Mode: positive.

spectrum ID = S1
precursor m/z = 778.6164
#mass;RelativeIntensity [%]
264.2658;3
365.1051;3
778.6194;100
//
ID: Probably HexCer 38:1;O2, C44H85NO8, as [M+Na]+. Another ion of the same compound would help confirm this. Eluted at 11.6 min.
Peaks:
  778.6194 = C44H85NNaO8+ precursor
  264.2658 = C16H35NNa+

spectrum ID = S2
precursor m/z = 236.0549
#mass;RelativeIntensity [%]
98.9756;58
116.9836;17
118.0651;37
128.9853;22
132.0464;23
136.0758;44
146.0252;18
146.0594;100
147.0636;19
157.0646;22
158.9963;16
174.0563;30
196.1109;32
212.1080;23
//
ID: By mass alone: 136.0758 C8H10NO+, 118.0651 C8H8N+. No confident formula. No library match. Eluted at 0.5 min.

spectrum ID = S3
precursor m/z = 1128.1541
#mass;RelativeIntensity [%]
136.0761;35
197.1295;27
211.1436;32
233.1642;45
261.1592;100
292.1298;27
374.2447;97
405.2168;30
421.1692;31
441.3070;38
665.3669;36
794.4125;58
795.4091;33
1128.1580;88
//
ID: By mass alone: 136.0761 C8H10NO+. No confident formula. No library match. Eluted at 5.3 min.

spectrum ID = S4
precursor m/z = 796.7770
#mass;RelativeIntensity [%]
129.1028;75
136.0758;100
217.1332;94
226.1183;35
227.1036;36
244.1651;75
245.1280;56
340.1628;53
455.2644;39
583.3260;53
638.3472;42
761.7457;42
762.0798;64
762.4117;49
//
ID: By mass alone: 136.0758 C8H10NO+, 129.1028 C6H13N2O+. No confident formula. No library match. Eluted at 4.8 min.

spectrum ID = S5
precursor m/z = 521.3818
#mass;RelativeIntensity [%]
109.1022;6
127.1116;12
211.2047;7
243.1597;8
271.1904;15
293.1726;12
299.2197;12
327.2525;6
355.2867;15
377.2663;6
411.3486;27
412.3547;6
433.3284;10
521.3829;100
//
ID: Composition C29H54NaO6+; not identified further. Likely class: Glycerolipids. Eluted at 10.8 min.
Peaks:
  521.3829 = C29H54NaO6+ precursor
  433.3284 = C25H46NaO4+ (C4H8O2 lost)
  377.2663 = C21H38NaO4+
  327.2525 = C19H35O4+
  299.2197 = C15H32NaO4+
  293.1726 = C15H26NaO4+
  271.1904 = C15H27O4+
  243.1597 = C13H23O4+
  211.2047 = C14H27O+
  127.1116 = C8H15O+

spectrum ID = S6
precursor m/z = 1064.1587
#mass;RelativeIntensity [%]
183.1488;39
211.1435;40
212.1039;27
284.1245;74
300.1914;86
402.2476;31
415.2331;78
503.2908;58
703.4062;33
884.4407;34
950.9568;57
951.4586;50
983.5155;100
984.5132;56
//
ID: No confident formula. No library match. Eluted at 4.5 min.

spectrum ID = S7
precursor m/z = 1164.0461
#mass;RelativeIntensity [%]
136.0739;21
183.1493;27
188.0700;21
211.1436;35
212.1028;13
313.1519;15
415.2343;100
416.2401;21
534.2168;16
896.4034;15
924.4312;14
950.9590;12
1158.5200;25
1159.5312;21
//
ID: No confident formula. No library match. Eluted at 5.0 min.

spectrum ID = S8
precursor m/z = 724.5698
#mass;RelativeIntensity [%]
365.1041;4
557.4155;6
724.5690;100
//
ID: Composition C40H79NNaO8+; not identified further. Another ion of the same compound would help confirm this. Eluted at 10.6 min.

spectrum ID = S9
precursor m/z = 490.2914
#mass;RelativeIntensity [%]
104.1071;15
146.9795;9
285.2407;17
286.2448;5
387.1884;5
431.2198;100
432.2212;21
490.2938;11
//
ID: Composition C22H46NNaO7P+; not identified further. Another ion of the same compound would help confirm this. Eluted at 6.4 min.

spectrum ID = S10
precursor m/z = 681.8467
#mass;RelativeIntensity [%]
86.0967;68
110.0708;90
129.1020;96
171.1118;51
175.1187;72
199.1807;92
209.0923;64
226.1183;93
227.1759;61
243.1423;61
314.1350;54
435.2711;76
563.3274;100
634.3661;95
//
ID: By mass alone: 129.1020 C6H13N2O+, 110.0708 C5H8N3+, 86.0967 C5H12N+. No confident formula. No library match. Eluted at 3.7 min.

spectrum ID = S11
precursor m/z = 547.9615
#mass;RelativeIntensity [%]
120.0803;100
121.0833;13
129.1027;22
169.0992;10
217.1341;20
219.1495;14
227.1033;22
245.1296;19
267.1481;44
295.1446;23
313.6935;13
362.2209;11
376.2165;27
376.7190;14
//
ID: By mass alone: 129.1027 C6H13N2O+, 120.0803 C8H10N+. No confident formula. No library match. Eluted at 4.5 min.

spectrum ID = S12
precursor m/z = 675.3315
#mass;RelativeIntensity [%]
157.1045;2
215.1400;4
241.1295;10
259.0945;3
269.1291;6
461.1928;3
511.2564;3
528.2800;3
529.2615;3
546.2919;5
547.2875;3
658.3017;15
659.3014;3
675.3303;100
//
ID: Ion C27H47N8O12+, likely [M+H]+ of C27H46N8O12; structure open. Eluted at 0.5 min.
Structure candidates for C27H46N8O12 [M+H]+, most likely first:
  CC(C)CC(NC(=O)C(CCC(=O)O)NC(=O)C(N)CCCN=C(N)N)C(=O)NC(CCC(=O)O)C(=O)NC(CCC(=O)O)C(=O)O: 0.16
  CCC(C)C(NC(=O)C(CCC(=O)O)NC(=O)C(N)CCCNC(=N)N)C(=O)NC(CCC(=O)O)C(=O)NC(CCC(=O)O)C(=O)O (in silico): 0.05
  not listed: 0.79
Peaks:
  675.3303 = C27H47N8O12+ precursor
  659.3014 = C26H43N8O12+ (CH4 lost)
  658.3017 = C27H44N7O12+ (NH3 lost)
  529.2615 = C22H37N6O9+
  269.1291 = C16H17N2O2+
  259.0945 = C11H11N6O2+
  241.1295 = C10H17N4O3+

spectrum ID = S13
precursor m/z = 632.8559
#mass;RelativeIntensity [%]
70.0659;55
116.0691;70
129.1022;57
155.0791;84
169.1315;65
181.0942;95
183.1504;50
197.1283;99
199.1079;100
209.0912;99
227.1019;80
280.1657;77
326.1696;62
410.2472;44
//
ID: By mass alone: 129.1022 C6H13N2O+. No confident formula. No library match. Eluted at 4.2 min.

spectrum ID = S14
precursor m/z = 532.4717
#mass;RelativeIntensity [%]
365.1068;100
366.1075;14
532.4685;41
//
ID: Composition C32H63NNaO3+; not identified further. Another ion of the same compound would help confirm this. Much of the strong signal is not assigned to this ion. Eluted at 10.7 min.

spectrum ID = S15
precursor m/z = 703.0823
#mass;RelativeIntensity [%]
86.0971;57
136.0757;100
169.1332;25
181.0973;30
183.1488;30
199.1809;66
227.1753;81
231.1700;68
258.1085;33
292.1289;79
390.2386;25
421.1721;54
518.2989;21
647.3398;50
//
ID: By mass alone: 169.1332 C9H17N2O+, 136.0757 C8H10NO+. No confident formula. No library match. Eluted at 5.0 min.

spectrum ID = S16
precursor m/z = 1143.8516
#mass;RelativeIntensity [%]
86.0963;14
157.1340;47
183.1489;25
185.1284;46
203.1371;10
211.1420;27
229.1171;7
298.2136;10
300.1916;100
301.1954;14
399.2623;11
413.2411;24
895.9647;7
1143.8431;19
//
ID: By mass alone: 157.1340 C8H17N2O+, 86.0963 C5H12N+. No confident formula. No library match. Eluted at 4.6 min.

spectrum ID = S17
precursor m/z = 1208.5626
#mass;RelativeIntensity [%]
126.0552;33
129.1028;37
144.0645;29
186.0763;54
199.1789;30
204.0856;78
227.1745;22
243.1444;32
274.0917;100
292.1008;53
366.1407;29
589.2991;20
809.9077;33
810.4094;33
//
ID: By mass alone: 126.0552 C6H8NO2+. No confident formula. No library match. Eluted at 4.3 min.

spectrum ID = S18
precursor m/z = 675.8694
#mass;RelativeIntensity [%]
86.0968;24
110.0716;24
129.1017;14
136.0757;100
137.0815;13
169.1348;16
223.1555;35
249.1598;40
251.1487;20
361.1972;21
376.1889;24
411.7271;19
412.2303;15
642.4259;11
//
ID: By mass alone: 136.0757 C8H10NO+, 110.0716 C5H8N3+, 86.0968 C5H12N+. No confident formula. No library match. Eluted at 4.9 min.

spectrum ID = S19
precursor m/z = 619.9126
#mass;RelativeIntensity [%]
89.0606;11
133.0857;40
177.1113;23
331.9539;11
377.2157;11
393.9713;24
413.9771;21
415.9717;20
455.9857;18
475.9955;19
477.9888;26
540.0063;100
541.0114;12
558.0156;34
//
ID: By mass alone: 133.0857 C6H13O3+. No confident formula. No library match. Eluted at 7.6 min.

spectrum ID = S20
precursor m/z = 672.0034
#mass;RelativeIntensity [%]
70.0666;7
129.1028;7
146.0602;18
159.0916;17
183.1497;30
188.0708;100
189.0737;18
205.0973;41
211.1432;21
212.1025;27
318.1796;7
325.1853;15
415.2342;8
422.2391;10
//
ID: By mass alone: 159.0916 C10H11N2+, 129.1028 C6H13N2O+. No confident formula. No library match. Eluted at 4.4 min.

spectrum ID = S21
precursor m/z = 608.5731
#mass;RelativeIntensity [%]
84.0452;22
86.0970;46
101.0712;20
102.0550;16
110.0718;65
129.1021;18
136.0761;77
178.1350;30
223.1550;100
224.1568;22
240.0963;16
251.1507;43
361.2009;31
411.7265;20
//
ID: By mass alone: 136.0761 C8H10NO+, 129.1021 C6H13N2O+, 102.0550 C4H8NO2+, 101.0712 C4H9N2O+, 86.0970 C5H12N+. No confident formula. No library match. Eluted at 4.7 min.

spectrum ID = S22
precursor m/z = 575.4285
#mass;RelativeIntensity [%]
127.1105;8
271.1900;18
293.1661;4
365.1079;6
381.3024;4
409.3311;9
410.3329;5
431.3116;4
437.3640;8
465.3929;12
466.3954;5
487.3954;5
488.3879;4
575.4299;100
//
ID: Ion C33H60NaO6+, likely [M+Na]+ of C33H60O6; structure open. Likely class: Glycerolipids. This scan alone may not settle the call. Eluted at 11.2 min.
Peaks:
  575.4299 = C33H60NaO6+ precursor
  437.3640 = C27H49O4+
  431.3116 = C25H44NaO4+
  409.3311 = C25H45O4+
  271.1900 = C15H27O4+

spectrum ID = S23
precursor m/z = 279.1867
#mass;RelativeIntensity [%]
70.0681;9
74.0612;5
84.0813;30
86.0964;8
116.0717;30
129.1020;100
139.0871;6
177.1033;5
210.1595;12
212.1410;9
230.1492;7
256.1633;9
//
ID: By mass alone: 86.0964 C5H12N+, 84.0813 C5H10N+. No confident formula. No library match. Eluted at 2.9 min.

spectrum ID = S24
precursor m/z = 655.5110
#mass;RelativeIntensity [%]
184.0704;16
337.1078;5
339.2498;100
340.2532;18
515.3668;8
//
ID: Tentative composition C36H72NaO8+. Eluted at 8.1 min.
Peaks:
  339.2498 = C18H36NaO4+

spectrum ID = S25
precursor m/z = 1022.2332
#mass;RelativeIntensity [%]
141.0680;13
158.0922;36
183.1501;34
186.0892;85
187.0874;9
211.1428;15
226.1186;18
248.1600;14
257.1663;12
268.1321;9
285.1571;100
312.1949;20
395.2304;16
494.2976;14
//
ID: By mass alone: 158.0922 C6H12N3O2+. No confident formula. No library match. Eluted at 3.9 min.

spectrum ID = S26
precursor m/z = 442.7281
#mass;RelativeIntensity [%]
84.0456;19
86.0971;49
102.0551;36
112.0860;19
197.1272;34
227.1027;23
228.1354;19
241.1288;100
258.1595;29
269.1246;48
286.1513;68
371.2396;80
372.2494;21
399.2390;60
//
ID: By mass alone: 102.0551 C4H8NO2+. No confident formula. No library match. Eluted at 3.2 min.

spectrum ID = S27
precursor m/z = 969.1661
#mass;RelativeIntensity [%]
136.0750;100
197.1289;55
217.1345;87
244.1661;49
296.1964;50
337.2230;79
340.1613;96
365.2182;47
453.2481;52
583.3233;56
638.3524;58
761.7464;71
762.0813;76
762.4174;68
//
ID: No confident formula. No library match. Eluted at 4.9 min.

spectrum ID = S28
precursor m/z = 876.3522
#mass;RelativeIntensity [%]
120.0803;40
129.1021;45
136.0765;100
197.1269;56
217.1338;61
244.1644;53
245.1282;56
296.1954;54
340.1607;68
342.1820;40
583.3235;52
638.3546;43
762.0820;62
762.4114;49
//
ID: By mass alone: 129.1021 C6H13N2O+, 120.0803 C8H10N+. No confident formula. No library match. Eluted at 4.8 min.

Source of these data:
Source given for the study: food metagenome
MS platform: maXis
Extract: ethanol
Material: yogurt
Method: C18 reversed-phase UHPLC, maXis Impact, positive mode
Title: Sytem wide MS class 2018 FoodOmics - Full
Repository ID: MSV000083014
